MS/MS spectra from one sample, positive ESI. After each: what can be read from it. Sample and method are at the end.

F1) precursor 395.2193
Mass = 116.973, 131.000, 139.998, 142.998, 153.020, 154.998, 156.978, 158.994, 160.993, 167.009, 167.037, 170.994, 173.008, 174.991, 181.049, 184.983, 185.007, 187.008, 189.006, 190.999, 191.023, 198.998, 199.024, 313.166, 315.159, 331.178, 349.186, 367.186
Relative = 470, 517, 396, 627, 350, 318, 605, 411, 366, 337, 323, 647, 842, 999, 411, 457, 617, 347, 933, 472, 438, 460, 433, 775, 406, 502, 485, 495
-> Likely metal adduct ion. Estimated probability 0.67. RT 19.2 min.

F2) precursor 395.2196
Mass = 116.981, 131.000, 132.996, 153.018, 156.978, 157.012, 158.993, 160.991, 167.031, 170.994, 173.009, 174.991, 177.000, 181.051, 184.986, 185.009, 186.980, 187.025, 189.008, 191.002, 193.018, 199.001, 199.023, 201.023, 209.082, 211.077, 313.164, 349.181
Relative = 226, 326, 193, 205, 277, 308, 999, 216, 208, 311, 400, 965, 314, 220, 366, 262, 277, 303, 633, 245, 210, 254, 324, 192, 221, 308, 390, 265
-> Losses from the precursor: C2H6O to 349.181. RT 15.2 min.

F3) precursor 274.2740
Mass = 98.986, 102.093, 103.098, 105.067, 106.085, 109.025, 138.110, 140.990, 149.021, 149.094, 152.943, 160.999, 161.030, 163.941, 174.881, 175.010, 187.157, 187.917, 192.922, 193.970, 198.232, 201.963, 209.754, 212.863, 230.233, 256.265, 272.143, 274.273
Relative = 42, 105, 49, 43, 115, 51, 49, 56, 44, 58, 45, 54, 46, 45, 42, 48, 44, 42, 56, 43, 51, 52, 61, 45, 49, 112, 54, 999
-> Tentative composition C16H36NO2+. RT 13.9 min.

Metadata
Organism or sample type: Homo sapiens
Acquired on: maXis
Study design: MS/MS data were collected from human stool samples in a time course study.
Method: maXis instrument, MS/MS
Material: stool
Data set: Human Stool Study from Human Stool
